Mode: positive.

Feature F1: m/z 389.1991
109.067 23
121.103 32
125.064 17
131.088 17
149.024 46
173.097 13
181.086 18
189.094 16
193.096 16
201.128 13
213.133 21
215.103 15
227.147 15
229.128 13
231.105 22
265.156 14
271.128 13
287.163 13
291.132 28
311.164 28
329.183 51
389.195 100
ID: The ion is C22H29O6+. A better scan would help confirm this. Some main peaks are unassigned, so the spectrum may be mixed. Observed at 5.1 min.

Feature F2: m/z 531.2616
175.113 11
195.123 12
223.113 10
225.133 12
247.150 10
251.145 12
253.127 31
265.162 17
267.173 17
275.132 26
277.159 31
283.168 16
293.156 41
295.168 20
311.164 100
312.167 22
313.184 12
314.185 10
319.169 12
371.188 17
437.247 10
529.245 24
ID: Ion formula probably C29H39O9+. Another ion of the same compound would help confirm this. Confidence 0.80. Observed at 5.9 min.
Fragment ions: m/z 175.113 C12H15O+; m/z 195.123 C8H19O5+; m/z 223.113 C16H15O+; m/z 225.133 C9H21O6+; m/z 247.150 C19H19+; m/z 251.145 C18H19O+; m/z 253.127 C10H21O7+; m/z 265.162 C12H25O6+; m/z 267.173 C19H23O+; m/z 277.159 C20H21O+; m/z 283.168 C19H23O2+; m/z 295.168 C20H23O2+; m/z 311.164 C20H23O3+; m/z 313.184 C13H29O8+; m/z 319.169 C22H23O2+; m/z 371.188 C22H27O5+

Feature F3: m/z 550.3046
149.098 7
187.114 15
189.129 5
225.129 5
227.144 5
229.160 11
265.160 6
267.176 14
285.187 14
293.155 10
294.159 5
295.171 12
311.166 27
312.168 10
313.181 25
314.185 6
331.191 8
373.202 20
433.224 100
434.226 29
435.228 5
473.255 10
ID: The ion is C29H44NO9+. Class: Prenol lipids. A better scan would help confirm this. Confidence 0.95. Observed at 5.9 min.
Fragment ions: m/z 189.129 C13H17O+; m/z 225.129 C16H17O+; m/z 227.144 C16H19O+; m/z 229.160 C16H21O+; m/z 265.160 C19H21O+; m/z 267.176 C19H23O+; m/z 285.187 C19H25O2+; m/z 293.155 C20H21O2+; m/z 295.171 C20H23O2+; m/z 331.191 C20H27O4+; m/z 373.202 C22H29O5+; m/z 473.255 C27H37O7+ (loss of C2H7NO2)

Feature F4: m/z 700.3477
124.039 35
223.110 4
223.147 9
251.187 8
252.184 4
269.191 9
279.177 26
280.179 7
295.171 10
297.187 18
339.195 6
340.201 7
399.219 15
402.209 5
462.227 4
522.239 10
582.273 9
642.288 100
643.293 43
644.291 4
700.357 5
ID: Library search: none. Formula candidates: C41H50NO9+ (score 0.10, explains 100%). Observed at 6.0 min.

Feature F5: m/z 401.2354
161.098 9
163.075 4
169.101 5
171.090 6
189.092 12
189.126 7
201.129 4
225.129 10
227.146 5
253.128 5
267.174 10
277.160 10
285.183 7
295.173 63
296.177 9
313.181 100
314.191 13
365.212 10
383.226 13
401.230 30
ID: Likely calcium adduct ion: CaC18H39N3O2S+. Confidence 0.55. Observed at 6.2 min.

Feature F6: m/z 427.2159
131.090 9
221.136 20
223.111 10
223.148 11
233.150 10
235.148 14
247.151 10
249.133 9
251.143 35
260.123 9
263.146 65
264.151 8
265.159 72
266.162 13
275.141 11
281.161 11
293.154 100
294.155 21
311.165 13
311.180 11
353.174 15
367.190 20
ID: Likely calcium adduct ion: CaC17H39O9+. Confidence 0.72. Observed at 6.7 min.

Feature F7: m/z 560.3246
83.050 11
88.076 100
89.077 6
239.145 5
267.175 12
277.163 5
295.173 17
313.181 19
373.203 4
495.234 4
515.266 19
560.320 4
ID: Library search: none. Formula candidates: C28H50NO8S+ (score 0.12, explains 89%). Losses from the precursor: C2H7N to 515.266. By mass alone: 88.076 C4H10NO+. Observed at 7.2 min.

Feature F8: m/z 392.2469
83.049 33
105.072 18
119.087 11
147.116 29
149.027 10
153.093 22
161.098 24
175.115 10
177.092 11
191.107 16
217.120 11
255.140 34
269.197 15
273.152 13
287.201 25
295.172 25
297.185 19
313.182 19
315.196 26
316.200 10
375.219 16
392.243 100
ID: Ion formula probably C22H34NO5+. A better scan would help confirm this. Confidence 0.88. Observed at 7.5 min.
Fragment ions: m/z 83.049 C5H7O+; m/z 105.072 C8H9+; m/z 147.116 C11H15+; m/z 177.092 C11H13O2+; m/z 191.107 C12H15O2+; m/z 217.120 C14H17O2+; m/z 287.201 C19H27O2+; m/z 297.185 C20H25O2+ (loss of C2H9NO3); m/z 313.182 C20H25O3+ (loss of C2H9NO2); m/z 315.196 C20H27O3+ (loss of C2H7NO2); m/z 375.219 C22H31O5+ (loss of NH3); m/z 392.243 C22H34NO5+ (precursor)

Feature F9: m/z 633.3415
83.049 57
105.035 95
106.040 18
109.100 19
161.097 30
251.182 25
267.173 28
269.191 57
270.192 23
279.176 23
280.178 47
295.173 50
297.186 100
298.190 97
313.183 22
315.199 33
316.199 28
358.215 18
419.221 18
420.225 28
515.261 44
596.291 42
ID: Ion formula probably C33H49N2O10+. Another ion of the same compound would help confirm this. Confidence 0.69. Observed at 7.5 min.
Fragment ions: m/z 83.049 C5H7O+; m/z 105.035 C7H5O+; m/z 109.100 C8H13+; m/z 161.097 C11H13O+; m/z 251.182 C12H27O5+; m/z 267.173 C19H23O+; m/z 269.191 C19H25O+; m/z 295.173 C13H27O7+; m/z 297.186 C20H25O2+; m/z 313.183 C13H29O8+; m/z 419.221 C22H31N2O6+

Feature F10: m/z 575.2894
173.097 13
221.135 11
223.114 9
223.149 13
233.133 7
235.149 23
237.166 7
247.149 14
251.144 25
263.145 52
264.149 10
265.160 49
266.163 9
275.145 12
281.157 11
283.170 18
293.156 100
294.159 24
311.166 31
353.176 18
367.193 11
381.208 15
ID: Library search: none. Formula candidates: C24H47O15+ (score 0.14, explains 96%); C31H43O10+ (score 0.11, explains 96%). Observed at 7.6 min.

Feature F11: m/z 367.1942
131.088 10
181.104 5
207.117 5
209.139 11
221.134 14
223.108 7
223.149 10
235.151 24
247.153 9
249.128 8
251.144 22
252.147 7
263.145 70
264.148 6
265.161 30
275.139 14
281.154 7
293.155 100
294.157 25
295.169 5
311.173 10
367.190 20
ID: The ion is C23H27O4+. A better scan would help confirm this. Confidence 0.91. Observed at 7.7 min.
Fragment ions: m/z 207.117 C16H15+; m/z 221.134 C17H17+; m/z 223.149 C17H19+; m/z 249.128 C18H17O+; m/z 251.144 C18H19O+; m/z 263.145 C19H19O+; m/z 265.161 C19H21O+; m/z 275.139 C20H19O+ (loss of C3H8O3); m/z 281.154 C19H21O2+ (loss of C4H6O2); m/z 293.155 C20H21O2+ (loss of C3H6O2); m/z 295.169 C20H23O2+ (loss of C3H4O2); m/z 367.190 C23H27O4+ (precursor)

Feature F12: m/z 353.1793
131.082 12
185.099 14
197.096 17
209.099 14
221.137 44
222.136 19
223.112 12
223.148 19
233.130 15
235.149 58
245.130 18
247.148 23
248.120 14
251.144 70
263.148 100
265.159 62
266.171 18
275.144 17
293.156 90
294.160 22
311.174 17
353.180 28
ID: The ion is C22H25O4+. Confidence 0.99. Observed at 7.7 min.
Fragment ions: m/z 197.096 C14H13O+; m/z 223.112 C16H15O+; m/z 223.148 C17H19+; m/z 233.130 C18H17+; m/z 235.149 C18H19+; m/z 245.130 C19H17+; m/z 247.148 C19H19+; m/z 251.144 C18H19O+; m/z 265.159 C19H21O+ (loss of C3H4O3); m/z 275.144 C20H19O+ (loss of C2H6O3); m/z 293.156 C20H21O2+ (loss of C2H4O2)

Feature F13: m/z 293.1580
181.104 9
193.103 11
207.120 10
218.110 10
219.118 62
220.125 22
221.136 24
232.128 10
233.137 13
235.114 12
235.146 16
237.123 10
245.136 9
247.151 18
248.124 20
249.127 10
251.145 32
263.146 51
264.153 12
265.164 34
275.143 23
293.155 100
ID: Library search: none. Formula candidates: C17H25O2S+ (score 0.21, explains 83%). Losses from the precursor: CO to 265.164, CH2O to 263.146, C2H2O to 251.145, CH2O2 to 247.151. Observed at 8.7 min.

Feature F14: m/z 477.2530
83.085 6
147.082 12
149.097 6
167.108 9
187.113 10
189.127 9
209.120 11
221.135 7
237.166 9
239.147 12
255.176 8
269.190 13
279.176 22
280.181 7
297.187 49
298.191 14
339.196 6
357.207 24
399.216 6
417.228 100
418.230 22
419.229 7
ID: Ion C26H37O8+, likely [M+H]+ of C26H36O8; structure open. A better scan would help confirm this. Confidence 0.74. Observed at 9.0 min.
Fragment ions: m/z 83.085 C6H11+; m/z 149.097 C10H13O+; m/z 167.108 C10H15O2+; m/z 187.113 C13H15O+; m/z 189.127 C13H17O+; m/z 221.135 C17H17+; m/z 237.166 C18H21+; m/z 239.147 C10H23O6+; m/z 255.176 C18H23O+; m/z 269.190 C19H25O+; m/z 279.176 C20H23O+; m/z 297.187 C20H25O2+; m/z 339.196 C22H27O3+; m/z 357.207 C22H29O4+; m/z 399.216 C24H31O5+ (loss of C2H6O3); m/z 417.228 C24H33O6+ (loss of C2H4O2)

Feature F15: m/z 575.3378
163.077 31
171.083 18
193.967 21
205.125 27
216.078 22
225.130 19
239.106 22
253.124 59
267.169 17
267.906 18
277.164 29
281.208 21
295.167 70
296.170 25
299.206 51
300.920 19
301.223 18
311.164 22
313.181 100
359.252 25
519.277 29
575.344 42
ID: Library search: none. Formula: undetermined. Losses from the precursor: C4H8 to 519.277. Observed at 9.4 min.

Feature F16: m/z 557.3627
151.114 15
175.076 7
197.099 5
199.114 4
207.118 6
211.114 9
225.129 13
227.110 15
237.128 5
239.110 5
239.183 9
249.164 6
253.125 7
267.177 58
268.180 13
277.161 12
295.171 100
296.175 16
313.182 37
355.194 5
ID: Ion formula probably C32H49N2O6+. Another ion of the same compound would help confirm this. Confidence 0.58. Observed at 9.8 min.
Fragment ions: m/z 175.076 C11H11O2+; m/z 207.118 C16H15+; m/z 225.129 C16H17O+; m/z 237.128 C17H17O+; m/z 249.164 C19H21+; m/z 253.125 C17H17O2+; m/z 277.161 C20H21O+; m/z 295.171 C20H23O2+; m/z 313.182 C20H25O3+

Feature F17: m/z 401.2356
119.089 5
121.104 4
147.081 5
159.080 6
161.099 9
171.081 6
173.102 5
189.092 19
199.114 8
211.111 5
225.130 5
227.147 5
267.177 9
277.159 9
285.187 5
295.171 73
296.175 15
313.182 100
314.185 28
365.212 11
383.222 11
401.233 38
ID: Likely calcium adduct ion: CaC18H39N3O2S+. Confidence 0.55. Observed at 9.9 min.

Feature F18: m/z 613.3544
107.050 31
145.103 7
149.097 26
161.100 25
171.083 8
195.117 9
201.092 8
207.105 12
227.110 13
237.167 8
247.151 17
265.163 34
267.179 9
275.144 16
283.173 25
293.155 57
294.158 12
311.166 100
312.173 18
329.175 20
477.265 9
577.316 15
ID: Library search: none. Formula candidates: C36H53O6S+ (score 0.14, explains 96%). Observed at 10.3 min.

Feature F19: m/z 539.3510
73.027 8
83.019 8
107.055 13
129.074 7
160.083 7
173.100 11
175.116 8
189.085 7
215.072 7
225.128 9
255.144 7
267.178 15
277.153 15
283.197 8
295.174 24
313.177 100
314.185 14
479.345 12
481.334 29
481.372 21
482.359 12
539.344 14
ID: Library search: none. Formula: undetermined. By mass alone: 73.027 C3H5O2+. Observed at 10.3 min.

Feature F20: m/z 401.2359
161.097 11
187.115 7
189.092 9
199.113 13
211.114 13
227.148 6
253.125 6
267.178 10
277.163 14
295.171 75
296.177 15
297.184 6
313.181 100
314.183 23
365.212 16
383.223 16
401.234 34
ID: Likely calcium adduct ion: CaC18H39N3O2S+. Confidence 0.55. Observed at 11.0 min.

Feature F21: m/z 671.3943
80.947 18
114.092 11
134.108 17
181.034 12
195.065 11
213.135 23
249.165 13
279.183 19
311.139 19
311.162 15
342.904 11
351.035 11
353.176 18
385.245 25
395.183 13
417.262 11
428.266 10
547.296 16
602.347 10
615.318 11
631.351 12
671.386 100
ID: Ion formula probably C37H55N2O9+. Another ion of the same compound would help confirm this. Confidence 0.67. Observed at 11.1 min.
Fragment ions: m/z 114.092 C6H12NO+; m/z 181.034 C5H9O7+; m/z 195.065 C10H11O4+; m/z 249.165 C19H21+; m/z 279.183 C19H23N2+; m/z 547.296 C29H43N2O8+; m/z 631.351 C34H51N2O9+ (loss of C3H4); m/z 671.386 C37H55N2O9+ (precursor)

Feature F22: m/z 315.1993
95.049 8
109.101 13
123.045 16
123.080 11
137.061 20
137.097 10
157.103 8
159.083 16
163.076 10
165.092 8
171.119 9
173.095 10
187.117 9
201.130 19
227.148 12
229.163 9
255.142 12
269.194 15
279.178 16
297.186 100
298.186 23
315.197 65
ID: Ion formula probably C20H27O3+. Confidence 0.74. Observed at 11.2 min.
Fragment ions: m/z 95.049 C6H7O+; m/z 109.101 C8H13+; m/z 123.045 C7H7O2+; m/z 123.080 C8H11O+; m/z 137.061 C8H9O2+; m/z 137.097 C9H13O+; m/z 163.076 C10H11O2+; m/z 165.092 C10H13O2+; m/z 171.119 C13H15+; m/z 173.095 C12H13O+; m/z 297.186 C20H25O2+ (loss of H2O); m/z 315.197 C20H27O3+ (precursor)

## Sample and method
Acquired on: Maxis II q-TOF
Preparation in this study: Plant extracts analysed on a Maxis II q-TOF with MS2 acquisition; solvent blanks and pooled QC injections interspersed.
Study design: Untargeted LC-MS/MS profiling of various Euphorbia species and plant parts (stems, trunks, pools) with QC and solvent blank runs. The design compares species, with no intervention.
Sample metadata: run type: pooled QC
Data set: Various plant parts
Keywords: Euphorbia, LC-MS
